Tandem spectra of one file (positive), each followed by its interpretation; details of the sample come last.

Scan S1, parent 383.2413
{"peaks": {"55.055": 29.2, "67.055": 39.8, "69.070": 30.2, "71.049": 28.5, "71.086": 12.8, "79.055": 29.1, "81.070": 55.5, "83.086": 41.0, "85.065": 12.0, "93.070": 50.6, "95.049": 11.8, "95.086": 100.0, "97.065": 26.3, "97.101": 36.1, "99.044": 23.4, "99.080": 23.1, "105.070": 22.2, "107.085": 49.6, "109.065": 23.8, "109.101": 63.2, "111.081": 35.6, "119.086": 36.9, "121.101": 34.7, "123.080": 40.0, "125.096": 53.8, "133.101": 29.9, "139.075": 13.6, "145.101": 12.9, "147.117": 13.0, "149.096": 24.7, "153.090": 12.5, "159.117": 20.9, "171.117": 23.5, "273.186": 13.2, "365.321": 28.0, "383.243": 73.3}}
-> Ion formula probably C21H35O6+. Elutes at 5.1 min.
Fragment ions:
m/z 383.243 C21H35O6+ (precursor)
m/z 171.117 C13H15+
m/z 159.117 C12H15+
m/z 153.090 C9H13O2+
m/z 149.096 C10H13O+
m/z 147.117 C11H15+
m/z 145.101 C11H13+
m/z 139.075 C8H11O2+
m/z 133.101 C10H13+
m/z 125.096 C8H13O+
m/z 123.080 C8H11O+
m/z 119.086 C9H11+
m/z 111.081 C7H11O+
m/z 109.101 C8H13+
m/z 109.065 C7H9O+
m/z 107.085 C8H11+
m/z 105.070 C8H9+
m/z 99.080 C6H11O+
m/z 99.044 C5H7O2+
m/z 97.101 C7H13+
m/z 97.065 C6H9O+
m/z 95.086 C7H11+
m/z 95.049 C6H7O+
m/z 93.070 C7H9+
m/z 85.065 C5H9O+
m/z 83.086 C6H11+
m/z 81.070 C6H9+
m/z 79.055 C6H7+
m/z 71.086 C5H11+
m/z 71.049 C4H7O+
m/z 69.070 C5H9+
m/z 67.055 C5H7+
m/z 55.055 C4H7+

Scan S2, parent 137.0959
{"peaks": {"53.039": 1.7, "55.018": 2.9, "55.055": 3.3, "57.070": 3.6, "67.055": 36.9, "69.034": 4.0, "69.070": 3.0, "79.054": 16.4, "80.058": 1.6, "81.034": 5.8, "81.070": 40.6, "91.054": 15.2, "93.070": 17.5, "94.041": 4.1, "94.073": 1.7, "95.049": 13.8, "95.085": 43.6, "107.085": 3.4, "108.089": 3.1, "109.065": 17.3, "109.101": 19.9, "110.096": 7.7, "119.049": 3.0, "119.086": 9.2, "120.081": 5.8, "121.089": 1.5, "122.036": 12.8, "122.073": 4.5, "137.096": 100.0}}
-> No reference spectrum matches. No confident formula. Losses from the precursor: CO to 109.101, C2H4 to 109.065, C2H2O to 95.085, C2H6O to 91.054. Small ions: 119.086 C9H11+, 109.101 C8H13+, 109.065 C7H9O+, 107.085 C8H11+, 95.085 C7H11+, 95.049 C6H7O+, 93.070 C7H9+, 91.054 C7H7+, 81.070 C6H9+, 81.034 C5H5O+, 79.054 C6H7+, 69.070 C5H9+, 69.034 C4H5O+, 67.055 C5H7+, 57.070 C4H9+, 55.055 C4H7+, 55.018 C3H3O+. Possible markers: 91.054 (benzyl or tropylium). Elutes at 5.1 min.

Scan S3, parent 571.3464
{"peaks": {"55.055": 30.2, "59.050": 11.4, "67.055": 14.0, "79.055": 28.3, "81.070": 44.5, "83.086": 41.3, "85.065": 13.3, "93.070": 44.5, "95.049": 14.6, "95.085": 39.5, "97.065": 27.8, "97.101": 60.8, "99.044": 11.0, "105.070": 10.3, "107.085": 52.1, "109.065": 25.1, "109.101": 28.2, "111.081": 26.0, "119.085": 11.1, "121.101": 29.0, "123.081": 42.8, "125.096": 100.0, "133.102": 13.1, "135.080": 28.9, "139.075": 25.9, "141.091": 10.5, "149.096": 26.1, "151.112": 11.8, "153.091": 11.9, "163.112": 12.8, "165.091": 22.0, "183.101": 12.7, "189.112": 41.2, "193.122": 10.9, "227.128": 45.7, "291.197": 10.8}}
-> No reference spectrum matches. Ranked ion formulas (unconfirmed): C30H51O10+ (100% of fragment height). If C30H51O10+: fragments: 227.128 C12H19O4+, 193.122 C12H17O2+, 189.112 C9H17O4+, 183.101 C10H15O3+, 165.091 C10H13O2+, 163.112 C11H15O+, 153.091 C9H13O2+, 151.112 C10H15O+, 149.096 C10H13O+, 141.091 C8H13O2+, 139.075 C8H11O2+, 135.080 C9H11O+, 133.102 C10H13+, 125.096 C8H13O+, 123.081 C8H11O+, 119.085 C9H11+, 111.081 C7H11O+, 109.101 C8H13+, 109.065 C7H9O+, 107.085 C8H11+, 105.070 C8H9+, 99.044 C5H7O2+, 97.101 C7H13+, 97.065 C6H9O+, 95.085 C7H11+, 95.049 C6H7O+, 93.070 C7H9+, 85.065 C5H9O+, 83.086 C6H11+, 81.070 C6H9+, 79.055 C6H7+, 67.055 C5H7+, 59.050 C3H7O+, 55.055 C4H7+. Elutes at 5.1 min.

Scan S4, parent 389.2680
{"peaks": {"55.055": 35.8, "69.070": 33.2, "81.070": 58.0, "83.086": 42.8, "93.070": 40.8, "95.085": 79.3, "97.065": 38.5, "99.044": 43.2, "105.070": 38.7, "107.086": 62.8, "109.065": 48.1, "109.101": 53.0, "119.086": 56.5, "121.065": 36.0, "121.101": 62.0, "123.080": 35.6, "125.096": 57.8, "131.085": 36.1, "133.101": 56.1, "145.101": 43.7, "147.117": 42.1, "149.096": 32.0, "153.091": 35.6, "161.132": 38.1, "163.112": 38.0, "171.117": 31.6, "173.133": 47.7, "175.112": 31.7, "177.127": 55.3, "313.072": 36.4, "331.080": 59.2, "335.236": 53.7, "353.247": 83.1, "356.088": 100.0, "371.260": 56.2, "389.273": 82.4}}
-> Ion formula C24H37O4+; adduct and structure open. Class: Steroids and steroid derivatives. Elutes at 5.2 min.
Fragment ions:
m/z 353.247 C24H33O2+ (2 H2O lost)
m/z 335.236 C24H31O+ (3 H2O lost)
m/z 177.127 C12H17O+
m/z 175.112 C12H15O+
m/z 173.133 C13H17+
m/z 171.117 C13H15+
m/z 163.112 C11H15O+
m/z 161.132 C12H17+
m/z 153.091 C9H13O2+
m/z 149.096 C10H13O+
m/z 147.117 C11H15+
m/z 145.101 C11H13+
m/z 133.101 C10H13+
m/z 131.085 C10H11+
m/z 125.096 C8H13O+
m/z 123.080 C8H11O+
m/z 121.065 C8H9O+
m/z 119.086 C9H11+
m/z 109.101 C8H13+
m/z 109.065 C7H9O+
m/z 107.086 C8H11+
m/z 105.070 C8H9+
m/z 99.044 C5H7O2+
m/z 97.065 C6H9O+
m/z 95.085 C7H11+
m/z 93.070 C7H9+
m/z 83.086 C6H11+
m/z 81.070 C6H9+
m/z 69.070 C5H9+
m/z 55.055 C4H7+

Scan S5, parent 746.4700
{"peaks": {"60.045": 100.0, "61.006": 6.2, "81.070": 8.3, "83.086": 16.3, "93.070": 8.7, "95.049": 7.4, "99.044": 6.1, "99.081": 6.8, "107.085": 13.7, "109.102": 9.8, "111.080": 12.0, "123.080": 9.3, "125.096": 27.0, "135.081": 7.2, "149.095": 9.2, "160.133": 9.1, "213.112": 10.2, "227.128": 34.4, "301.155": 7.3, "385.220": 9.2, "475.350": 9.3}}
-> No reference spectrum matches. No confident formula. Small ions: 160.133 C8H18NO2+, 135.081 C9H11O+, 125.096 C8H13O+, 123.080 C8H11O+, 111.080 C7H11O+, 107.085 C8H11+, 99.081 C6H11O+, 99.044 C5H7O2+, 95.049 C6H7O+, 93.070 C7H9+, 83.086 C6H11+, 81.070 C6H9+, 60.045 C2H6NO+. Elutes at 5.2 min.

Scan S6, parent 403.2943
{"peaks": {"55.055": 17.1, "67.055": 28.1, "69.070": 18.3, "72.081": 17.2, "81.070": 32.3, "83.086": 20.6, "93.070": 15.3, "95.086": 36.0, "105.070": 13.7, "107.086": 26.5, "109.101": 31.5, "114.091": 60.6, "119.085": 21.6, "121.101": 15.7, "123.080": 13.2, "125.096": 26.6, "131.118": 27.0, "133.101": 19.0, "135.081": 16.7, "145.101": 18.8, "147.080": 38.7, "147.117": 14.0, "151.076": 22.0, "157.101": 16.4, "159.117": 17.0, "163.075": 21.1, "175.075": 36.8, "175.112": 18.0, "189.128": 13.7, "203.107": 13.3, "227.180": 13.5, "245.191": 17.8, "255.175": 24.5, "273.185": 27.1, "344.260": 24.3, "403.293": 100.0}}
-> Ion formula probably C24H39N2O3+. Another ion of the same compound would help confirm this. Elutes at 5.2 min.
Fragment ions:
m/z 403.293 C24H39N2O3+ (precursor)
m/z 273.185 C18H25O2+
m/z 255.175 C18H23O+
m/z 245.191 C17H25O+
m/z 227.180 C17H23+
m/z 203.107 C13H15O2+
m/z 189.128 C13H17O+
m/z 175.112 C12H15O+
m/z 175.075 C11H11O2+
m/z 163.075 C10H11O2+
m/z 159.117 C12H15+
m/z 157.101 C12H13+
m/z 151.076 C9H11O2+
m/z 147.117 C11H15+
m/z 147.080 C10H11O+
m/z 145.101 C11H13+
m/z 135.081 C9H11O+
m/z 133.101 C10H13+
m/z 131.118 C6H15N2O+
m/z 125.096 C8H13O+
m/z 123.080 C8H11O+
m/z 119.085 C9H11+
m/z 114.091 C6H12NO+
m/z 109.101 C8H13+
m/z 107.086 C8H11+
m/z 105.070 C8H9+
m/z 95.086 C7H11+
m/z 93.070 C7H9+
m/z 83.086 C6H11+
m/z 81.070 C6H9+
m/z 72.081 C4H10N+
m/z 69.070 C5H9+
m/z 67.055 C5H7+
m/z 55.055 C4H7+

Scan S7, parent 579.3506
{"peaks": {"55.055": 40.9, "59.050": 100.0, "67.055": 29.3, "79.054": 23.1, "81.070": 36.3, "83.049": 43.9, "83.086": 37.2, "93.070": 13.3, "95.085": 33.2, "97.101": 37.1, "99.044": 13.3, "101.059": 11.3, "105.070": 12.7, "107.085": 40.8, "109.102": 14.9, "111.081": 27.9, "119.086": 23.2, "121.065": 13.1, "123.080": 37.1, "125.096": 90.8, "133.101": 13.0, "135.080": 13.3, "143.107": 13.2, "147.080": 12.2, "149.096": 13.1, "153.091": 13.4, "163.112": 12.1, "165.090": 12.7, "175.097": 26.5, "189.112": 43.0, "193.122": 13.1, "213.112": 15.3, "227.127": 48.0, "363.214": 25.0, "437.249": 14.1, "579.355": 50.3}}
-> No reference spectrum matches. Ranked ion formulas (unconfirmed): C32H51O9+ (96% of fragment height). Small ions: 163.112 C11H15O+, 149.096 C10H13O+, 143.107 C8H15O2+, 135.080 C9H11O+, 133.101 C10H13+, 125.096 C8H13O+, 123.080 C8H11O+, 121.065 C8H9O+, 119.086 C9H11+, 111.081 C7H11O+, 109.102 C8H13+, 107.085 C8H11+, 105.070 C8H9+, 101.059 C5H9O2+, 99.044 C5H7O2+, 97.101 C7H13+, 95.085 C7H11+, 93.070 C7H9+, 83.086 C6H11+, 83.049 C5H7O+, 81.070 C6H9+, 79.054 C6H7+, 67.055 C5H7+, 59.050 C3H7O+, 55.055 C4H7+. Elutes at 5.3 min.

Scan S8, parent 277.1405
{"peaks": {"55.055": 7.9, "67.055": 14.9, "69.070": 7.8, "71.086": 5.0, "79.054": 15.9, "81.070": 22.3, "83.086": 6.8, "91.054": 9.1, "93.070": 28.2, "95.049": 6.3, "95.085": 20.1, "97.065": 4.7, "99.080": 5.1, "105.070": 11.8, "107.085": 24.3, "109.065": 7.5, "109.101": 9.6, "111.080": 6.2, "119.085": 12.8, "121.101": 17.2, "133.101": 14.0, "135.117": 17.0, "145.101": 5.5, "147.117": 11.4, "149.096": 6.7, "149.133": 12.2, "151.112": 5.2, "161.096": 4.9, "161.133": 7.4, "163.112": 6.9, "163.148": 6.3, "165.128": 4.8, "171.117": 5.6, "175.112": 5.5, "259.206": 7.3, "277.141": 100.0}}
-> Ion C14H22NaO4+, likely [M+Na]+ of C14H22O4; structure open. Elutes at 5.3 min.
Fragment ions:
m/z 277.141 C14H22NaO4+ (precursor)
m/z 175.112 C12H15O+
m/z 171.117 C13H15+
m/z 165.128 C11H17O+
m/z 163.148 C12H19+
m/z 163.112 C11H15O+
m/z 161.133 C12H17+
m/z 161.096 C11H13O+
m/z 151.112 C10H15O+
m/z 149.133 C11H17+
m/z 149.096 C10H13O+
m/z 147.117 C11H15+
m/z 145.101 C11H13+
m/z 135.117 C10H15+
m/z 133.101 C10H13+
m/z 119.085 C9H11+
m/z 111.080 C7H11O+
m/z 109.101 C8H13+
m/z 109.065 C7H9O+
m/z 107.085 C8H11+
m/z 105.070 C8H9+
m/z 99.080 C6H11O+
m/z 97.065 C6H9O+
m/z 95.085 C7H11+
m/z 95.049 C6H7O+
m/z 93.070 C7H9+
m/z 91.054 C7H7+
m/z 83.086 C6H11+
m/z 81.070 C6H9+
m/z 79.054 C6H7+
m/z 71.086 C5H11+
m/z 69.070 C5H9+
m/z 67.055 C5H7+
m/z 55.055 C4H7+

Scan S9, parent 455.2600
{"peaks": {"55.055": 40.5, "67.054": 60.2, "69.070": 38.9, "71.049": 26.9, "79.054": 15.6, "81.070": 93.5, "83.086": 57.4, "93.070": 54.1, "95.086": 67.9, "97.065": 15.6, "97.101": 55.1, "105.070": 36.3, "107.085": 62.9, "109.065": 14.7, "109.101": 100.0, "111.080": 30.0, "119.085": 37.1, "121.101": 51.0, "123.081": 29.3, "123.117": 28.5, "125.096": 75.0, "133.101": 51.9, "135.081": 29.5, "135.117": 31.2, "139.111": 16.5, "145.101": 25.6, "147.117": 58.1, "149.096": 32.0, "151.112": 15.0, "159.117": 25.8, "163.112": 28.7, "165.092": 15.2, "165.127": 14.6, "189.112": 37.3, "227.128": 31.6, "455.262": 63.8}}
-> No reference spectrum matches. Ranked ion formulas (unconfirmed): C22H40NaO8+ (100% of fragment height). Small ions: 165.127 C11H17O+, 165.092 C10H13O2+, 163.112 C11H15O+, 159.117 C12H15+, 151.112 C10H15O+, 149.096 C10H13O+, 147.117 C11H15+, 145.101 C11H13+, 139.111 C9H15O+, 135.117 C10H15+, 135.081 C9H11O+, 133.101 C10H13+, 125.096 C8H13O+, 123.117 C9H15+, 123.081 C8H11O+, 119.085 C9H11+, 111.080 C7H11O+, 109.101 C8H13+, 109.065 C7H9O+, 107.085 C8H11+, 105.070 C8H9+, 97.101 C7H13+, 97.065 C6H9O+, 95.086 C7H11+, 93.070 C7H9+, 83.086 C6H11+, 81.070 C6H9+, 79.054 C6H7+, 71.049 C4H7O+, 69.070 C5H9+, 67.054 C5H7+, 55.055 C4H7+. Elutes at 5.3 min.

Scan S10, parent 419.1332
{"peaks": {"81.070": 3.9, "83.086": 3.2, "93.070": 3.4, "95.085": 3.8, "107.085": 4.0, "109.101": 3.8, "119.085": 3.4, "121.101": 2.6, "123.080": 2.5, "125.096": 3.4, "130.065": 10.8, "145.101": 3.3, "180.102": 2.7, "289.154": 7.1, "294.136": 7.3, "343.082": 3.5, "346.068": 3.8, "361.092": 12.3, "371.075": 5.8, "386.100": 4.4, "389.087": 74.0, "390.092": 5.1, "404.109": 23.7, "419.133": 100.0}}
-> [M+H]+ of C21H22O9; a weak lead is 7-Hydroxy-3,3',4',5,6,8-hexamethoxyflavone, COc1ccc(-c2oc3c(OC)c(O)c(OC)c(OC)c3c(=O)c2OC)cc1OC or something close to it. Class: Flavonoids. Elutes at 5.3 min.
Possible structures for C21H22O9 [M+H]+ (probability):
COc1ccc(-c2oc3c(OC)c(OC)c(OC)c(O)c3c(=O)c2OC)cc1OC: 0.30
Natsudaidain, COc1ccc(-c2oc3c(OC)c(OC)c(OC)c(OC)c3c(=O)c2O)cc1OC: 0.07
7-Hydroxy-3,3',4',5,6,8-hexamethoxyflavone, COc1ccc(-c2oc3c(OC)c(O)c(OC)c(OC)c3c(=O)c2OC)cc1OC: 0.05
Gardenin A, COc1cc(-c2cc(=O)c3c(O)c(OC)c(OC)c(OC)c3o2)cc(OC)c1OC: 0.03
something else: 0.55
Fragment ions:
m/z 419.133 C21H23O9+ (precursor)
m/z 404.109 C20H20O9+•
m/z 389.087 C19H17O9+ (C2H6 lost)
m/z 371.075 C19H15O8+ (C2H8O lost)
m/z 361.092 C18H17O8+ (C3H6O lost)
m/z 343.082 C18H15O7+ (C3H8O2 lost)
m/z 145.101 C11H13+
m/z 125.096 C8H13O+
m/z 119.085 C9H11+
m/z 109.101 C8H13+
m/z 107.085 C8H11+
m/z 95.085 C7H11+
m/z 93.070 C7H9+
m/z 83.086 C6H11+
m/z 81.070 C6H9+

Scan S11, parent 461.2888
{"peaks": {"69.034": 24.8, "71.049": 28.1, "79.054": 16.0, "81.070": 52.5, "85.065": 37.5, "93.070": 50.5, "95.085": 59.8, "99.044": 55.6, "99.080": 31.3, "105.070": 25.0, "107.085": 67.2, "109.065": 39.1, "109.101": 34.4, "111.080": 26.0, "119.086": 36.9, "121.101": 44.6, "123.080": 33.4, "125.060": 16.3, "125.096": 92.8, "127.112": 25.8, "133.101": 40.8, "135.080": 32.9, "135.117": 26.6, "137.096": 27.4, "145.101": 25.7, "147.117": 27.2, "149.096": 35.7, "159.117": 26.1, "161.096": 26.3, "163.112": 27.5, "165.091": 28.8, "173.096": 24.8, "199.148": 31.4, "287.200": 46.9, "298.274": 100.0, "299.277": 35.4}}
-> Ion formula C27H41O6+; adduct and structure open. Elutes at 5.3 min.
Fragment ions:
m/z 287.200 C19H27O2+
m/z 199.148 C15H19+
m/z 173.096 C12H13O+
m/z 165.091 C10H13O2+
m/z 163.112 C11H15O+
m/z 161.096 C11H13O+
m/z 159.117 C12H15+
m/z 149.096 C10H13O+
m/z 147.117 C11H15+
m/z 145.101 C11H13+
m/z 137.096 C9H13O+
m/z 135.117 C10H15+
m/z 135.080 C9H11O+
m/z 133.101 C10H13+
m/z 127.112 C8H15O+
m/z 125.096 C8H13O+
m/z 125.060 C7H9O2+
m/z 123.080 C8H11O+
m/z 119.086 C9H11+
m/z 111.080 C7H11O+
m/z 109.101 C8H13+
m/z 109.065 C7H9O+
m/z 107.085 C8H11+
m/z 105.070 C8H9+
m/z 99.080 C6H11O+
m/z 99.044 C5H7O2+
m/z 95.085 C7H11+
m/z 93.070 C7H9+
m/z 85.065 C5H9O+
m/z 81.070 C6H9+
m/z 79.054 C6H7+
m/z 71.049 C4H7O+
m/z 69.034 C4H5O+

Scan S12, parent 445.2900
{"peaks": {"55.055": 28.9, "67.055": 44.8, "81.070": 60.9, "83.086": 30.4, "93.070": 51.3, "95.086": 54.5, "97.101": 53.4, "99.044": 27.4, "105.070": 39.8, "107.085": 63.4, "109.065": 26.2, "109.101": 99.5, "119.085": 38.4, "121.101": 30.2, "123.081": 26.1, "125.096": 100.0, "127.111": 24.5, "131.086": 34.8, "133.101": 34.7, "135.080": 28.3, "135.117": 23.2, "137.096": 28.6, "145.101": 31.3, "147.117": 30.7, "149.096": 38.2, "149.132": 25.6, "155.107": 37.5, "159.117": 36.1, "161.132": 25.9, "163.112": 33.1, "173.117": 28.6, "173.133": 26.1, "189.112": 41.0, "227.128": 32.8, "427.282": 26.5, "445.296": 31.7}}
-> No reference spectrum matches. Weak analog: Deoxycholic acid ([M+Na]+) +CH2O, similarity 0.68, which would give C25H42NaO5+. No confident formula. Small ions: 173.133 C13H17+, 173.117 C9H17O3+, 163.112 C11H15O+, 161.132 C12H17+, 159.117 C12H15+, 155.107 C9H15O2+, 149.132 C11H17+, 149.096 C10H13O+, 147.117 C11H15+, 145.101 C11H13+, 137.096 C9H13O+, 135.117 C10H15+, 135.080 C9H11O+, 133.101 C10H13+, 131.086 C10H11+, 127.111 C8H15O+, 125.096 C8H13O+, 123.081 C8H11O+, 119.085 C9H11+, 109.101 C8H13+, 109.065 C7H9O+, 107.085 C8H11+, 105.070 C8H9+, 99.044 C5H7O2+, 97.101 C7H13+, 95.086 C7H11+, 93.070 C7H9+, 83.086 C6H11+, 81.070 C6H9+, 67.055 C5H7+, 55.055 C4H7+. Elutes at 5.3 min.

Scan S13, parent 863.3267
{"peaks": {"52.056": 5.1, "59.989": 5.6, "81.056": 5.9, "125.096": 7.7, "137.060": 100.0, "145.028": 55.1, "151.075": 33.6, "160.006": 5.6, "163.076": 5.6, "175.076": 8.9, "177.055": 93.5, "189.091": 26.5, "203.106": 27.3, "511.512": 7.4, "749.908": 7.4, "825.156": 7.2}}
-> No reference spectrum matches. No confident formula. Small ions: 151.075 C9H11O2+, 137.060 C8H9O2+, 125.096 C8H13O+. Elutes at 5.3 min.

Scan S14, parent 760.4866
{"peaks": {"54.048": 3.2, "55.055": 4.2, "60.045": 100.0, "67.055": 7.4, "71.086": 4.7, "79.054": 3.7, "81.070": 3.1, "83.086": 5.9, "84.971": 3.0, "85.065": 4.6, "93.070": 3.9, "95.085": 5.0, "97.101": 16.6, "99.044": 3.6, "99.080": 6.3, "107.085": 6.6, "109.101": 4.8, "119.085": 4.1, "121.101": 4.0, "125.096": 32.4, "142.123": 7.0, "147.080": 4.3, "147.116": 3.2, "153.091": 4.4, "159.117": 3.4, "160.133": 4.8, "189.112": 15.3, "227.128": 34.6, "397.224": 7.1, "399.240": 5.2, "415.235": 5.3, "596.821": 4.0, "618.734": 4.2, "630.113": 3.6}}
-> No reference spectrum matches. No confident formula. Small ions: 142.123 C8H16NO+, 125.096 C8H13O+, 107.085 C8H11+, 99.080 C6H11O+, 97.101 C7H13+, 95.085 C7H11+, 83.086 C6H11+, 67.055 C5H7+, 60.045 C2H6NO+. Elutes at 5.3 min.

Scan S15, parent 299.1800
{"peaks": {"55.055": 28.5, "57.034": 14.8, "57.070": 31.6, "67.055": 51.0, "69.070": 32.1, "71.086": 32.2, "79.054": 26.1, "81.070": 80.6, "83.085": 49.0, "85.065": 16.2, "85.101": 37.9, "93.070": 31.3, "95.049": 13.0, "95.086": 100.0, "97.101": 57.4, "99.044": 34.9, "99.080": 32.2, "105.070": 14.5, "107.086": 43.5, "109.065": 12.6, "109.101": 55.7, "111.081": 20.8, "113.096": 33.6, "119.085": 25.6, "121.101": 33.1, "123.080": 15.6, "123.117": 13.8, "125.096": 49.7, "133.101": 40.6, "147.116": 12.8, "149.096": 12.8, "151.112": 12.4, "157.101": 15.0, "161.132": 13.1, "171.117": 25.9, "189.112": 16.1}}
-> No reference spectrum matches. No confident formula. Small ions: 161.132 C12H17+, 151.112 C10H15O+, 149.096 C10H13O+, 147.116 C11H15+, 133.101 C10H13+, 125.096 C8H13O+, 123.117 C9H15+, 123.080 C8H11O+, 119.085 C9H11+, 113.096 C7H13O+, 111.081 C7H11O+, 109.101 C8H13+, 109.065 C7H9O+, 107.086 C8H11+, 105.070 C8H9+, 99.080 C6H11O+, 99.044 C5H7O2+, 97.101 C7H13+, 95.086 C7H11+, 95.049 C6H7O+, 93.070 C7H9+, 85.101 C6H13+, 85.065 C5H9O+, 83.085 C6H11+, 81.070 C6H9+, 79.054 C6H7+, 71.086 C5H11+, 69.070 C5H9+, 67.055 C5H7+, 57.070 C4H9+, 57.034 C3H5O+, 55.055 C4H7+. Elutes at 5.3 min.

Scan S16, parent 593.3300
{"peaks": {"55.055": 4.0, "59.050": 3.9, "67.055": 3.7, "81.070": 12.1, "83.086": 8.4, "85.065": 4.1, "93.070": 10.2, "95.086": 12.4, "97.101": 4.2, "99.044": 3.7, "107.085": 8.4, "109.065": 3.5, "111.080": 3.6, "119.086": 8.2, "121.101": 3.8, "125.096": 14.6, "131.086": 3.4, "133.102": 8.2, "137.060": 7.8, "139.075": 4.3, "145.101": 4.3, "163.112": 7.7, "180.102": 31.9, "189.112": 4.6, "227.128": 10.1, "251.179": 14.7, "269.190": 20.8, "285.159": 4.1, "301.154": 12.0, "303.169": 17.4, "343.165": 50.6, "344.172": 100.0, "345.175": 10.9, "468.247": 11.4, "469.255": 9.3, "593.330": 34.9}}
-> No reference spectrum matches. No confident formula. Small ions: 163.112 C11H15O+, 137.060 C8H9O2+, 133.102 C10H13+, 125.096 C8H13O+, 119.086 C9H11+, 107.085 C8H11+, 95.086 C7H11+, 93.070 C7H9+, 83.086 C6H11+, 81.070 C6H9+. Elutes at 5.3 min.

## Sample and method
Organism: Homo sapiens
Instrument: Q Exactive
Study design: Human stool metabolomics from healthy adults sampled at baseline and during sleep restriction or sleep loss. Samples were collected at two visits, with repeated injections of each sample. Blanks, wash runs and a standard mix serve as controls.
This injection: method: C18 reverse phase, positive mode, Q Exactive; time: visit 2; material: stool; extract: ethanol-water (9:1); treatment: sleep restriction/sleep loss
Data set: ONR Primary - Stool
Accession: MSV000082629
